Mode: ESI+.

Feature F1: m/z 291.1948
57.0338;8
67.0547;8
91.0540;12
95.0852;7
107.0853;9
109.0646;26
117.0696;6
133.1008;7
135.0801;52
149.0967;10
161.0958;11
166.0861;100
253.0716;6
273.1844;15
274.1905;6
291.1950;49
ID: Best ion formula, uncertain: C18H27O3+. (p = 0.75). tR 3.1 min.
Assigned peaks: 291.1950 C18H27O3+ precursor | 273.1844 C18H25O2+ | 161.0958 C11H13O+ | 149.0967 C10H13O+ | 135.0801 C9H11O+ | 133.1008 C10H13+ | 117.0696 C9H9+ | 109.0646 C7H9O+ | 107.0853 C8H11+ | 95.0852 C7H11+ | 91.0540 C7H7+ | 67.0547 C5H7+ | 57.0338 C3H5O+

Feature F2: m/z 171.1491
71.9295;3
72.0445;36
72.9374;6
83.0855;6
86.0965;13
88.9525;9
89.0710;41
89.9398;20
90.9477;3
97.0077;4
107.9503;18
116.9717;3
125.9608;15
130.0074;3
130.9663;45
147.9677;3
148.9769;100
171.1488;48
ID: Best ion formula, uncertain: C9H19N2O+. Some main peaks are unassigned, so the spectrum may be mixed. tR 3.1 min.

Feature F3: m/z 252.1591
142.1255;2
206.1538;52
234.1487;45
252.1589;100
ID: C14H22NO3+; most likely C14H21NO3 as [M+H]+. No structure assigned. (p = 0.82). tR 3.1 min.
Structure candidates for C14H21NO3 [M+H]+, most likely first: 5% CCN1C(=O)C2C3CC4C(OC1(C(C)C)C42)C3O | 3% 8-(5-hydroxy-6-methyl-2-pyridinyl)octanoic acid, Cc1nc(CCCCCCCC(=O)O)ccc1O | 3% CCCCN1CCC2C=CCC(C(=O)O)C2C1=O | 89% not listed
Assigned peaks: 252.1589 C14H22NO3+ precursor | 234.1487 C14H20NO2+ | 206.1538 C13H20NO+

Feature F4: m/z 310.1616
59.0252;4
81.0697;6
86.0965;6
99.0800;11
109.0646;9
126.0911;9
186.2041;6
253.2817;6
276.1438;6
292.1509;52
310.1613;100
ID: Best ion formula, uncertain: C14H25NNaO5+. (p = 0.82). tR 3.1 min.
Assigned peaks: 310.1613 C14H25NNaO5+ precursor | 292.1509 C14H23NNaO4+ | 126.0911 C7H12NO+ | 109.0646 C7H9O+ | 99.0800 C6H11O+ | 86.0965 C5H12N+ | 81.0697 C6H9+

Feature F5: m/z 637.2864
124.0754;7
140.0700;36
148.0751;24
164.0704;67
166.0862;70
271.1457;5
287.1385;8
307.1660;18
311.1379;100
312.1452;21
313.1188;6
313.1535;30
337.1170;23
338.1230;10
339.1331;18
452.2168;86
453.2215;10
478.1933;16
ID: Best ion formula, uncertain: C33H41N4O9+. A better scan would help confirm this. (p = 0.72). tR 3.1 min.
Assigned peaks: 478.1933 C23H30N2O9+• | 452.2168 C25H30N3O5+ | 339.1331 C19H19N2O4+ | 337.1170 C19H17N2O4+ | 313.1535 C18H21N2O3+ | 313.1188 C17H17N2O4+ | 311.1379 C18H19N2O3+ | 287.1385 C16H19N2O3+ | 166.0862 C9H12NO2+ | 164.0704 C9H10NO2+ | 148.0751 C9H10NO+ | 140.0700 C7H10NO2+ | 124.0754 C7H10NO+

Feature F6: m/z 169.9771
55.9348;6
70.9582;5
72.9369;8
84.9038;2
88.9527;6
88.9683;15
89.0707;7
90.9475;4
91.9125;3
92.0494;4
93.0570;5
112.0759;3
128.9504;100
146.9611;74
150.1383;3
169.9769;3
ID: Reads as inorganic or metal-containing ion. (p = 0.80). tR 3.2 min.

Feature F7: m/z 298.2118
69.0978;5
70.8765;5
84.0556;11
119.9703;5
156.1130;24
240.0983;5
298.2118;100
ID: Low-mass fragments fit 156.1130 C7H14N3O+, 84.0556 C3H6N3+. Tentative formulas, best first: C15H28N3O3+, score 0.19. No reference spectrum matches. tR 3.2 min.

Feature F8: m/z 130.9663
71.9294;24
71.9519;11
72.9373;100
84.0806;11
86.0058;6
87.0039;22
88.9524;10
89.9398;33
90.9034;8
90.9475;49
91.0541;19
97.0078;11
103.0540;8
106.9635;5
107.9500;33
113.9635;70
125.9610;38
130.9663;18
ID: Reads as inorganic or metal-containing ion. (p = 0.80). tR 3.2 min.

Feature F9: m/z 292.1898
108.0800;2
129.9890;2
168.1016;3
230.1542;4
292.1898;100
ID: C17H26NO3+; most likely C17H25NO3 as [M+H]+. No structure assigned. (p = 0.82). tR 3.2 min.
Assigned peaks: 292.1898 C17H26NO3+ precursor | 230.1542 C15H20NO+ | 168.1016 C9H14NO2+ | 108.0800 C7H10N+

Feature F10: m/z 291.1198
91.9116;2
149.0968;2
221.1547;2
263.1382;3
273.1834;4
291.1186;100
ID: Best ion formula, uncertain: C14H20NaO5+. A better scan would help confirm this. tR 3.2 min.

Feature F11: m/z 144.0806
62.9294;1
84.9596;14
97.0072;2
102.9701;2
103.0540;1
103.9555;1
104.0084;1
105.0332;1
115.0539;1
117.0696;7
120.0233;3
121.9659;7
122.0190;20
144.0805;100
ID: The ion is C10H10N+. Possibly formed in the source. tR 3.3 min.

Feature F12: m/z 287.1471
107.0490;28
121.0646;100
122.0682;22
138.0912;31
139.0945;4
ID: Best ion formula, uncertain: C17H20NO3+. The selected precursor is its M+1 isotope peak. (p = 0.70). tR 3.3 min.

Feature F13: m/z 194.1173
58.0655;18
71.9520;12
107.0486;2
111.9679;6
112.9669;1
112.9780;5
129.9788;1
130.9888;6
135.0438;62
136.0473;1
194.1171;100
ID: C11H16NO2+; most likely C11H16NO2 as [M]+. No structure assigned. (p = 0.81). tR 3.3 min.
Structure candidates for C11H16NO2 [M]+, most likely first: 48% (4-carboxyphenyl)methyl-trimethylazanium, C[N+](C)(C)Cc1ccc(C(=O)O)cc1 | 3% (3-carboxyphenyl)methyl-trimethylazanium, C[N+](C)(C)Cc1cccc(C(=O)O)c1 | 49% not listed
Assigned peaks: 194.1171 C11H16NO2+ precursor | 135.0438 C8H7O2+ | 58.0655 C3H8N+

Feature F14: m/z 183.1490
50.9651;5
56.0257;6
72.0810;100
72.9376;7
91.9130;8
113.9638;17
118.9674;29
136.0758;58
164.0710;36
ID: The ion is C10H19N2O+. Some main peaks are unassigned, so the spectrum may be mixed. tR 3.3 min.

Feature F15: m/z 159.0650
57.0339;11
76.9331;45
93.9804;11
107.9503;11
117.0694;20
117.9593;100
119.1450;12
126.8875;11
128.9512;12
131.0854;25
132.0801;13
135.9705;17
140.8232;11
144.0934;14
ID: Best ion formula, uncertain: C7H11O4+. A better scan would help confirm this. tR 3.4 min.

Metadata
Sample origin: Rattus
Mass spectrometer: Q Exactive
Preparation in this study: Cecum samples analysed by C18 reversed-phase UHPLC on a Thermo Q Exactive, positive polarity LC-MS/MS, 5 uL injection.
Sample metadata: material: cecum; method: C18 reversed-phase UHPLC, Q Exactive, positive mode
Study: SEED - Rat Cecum
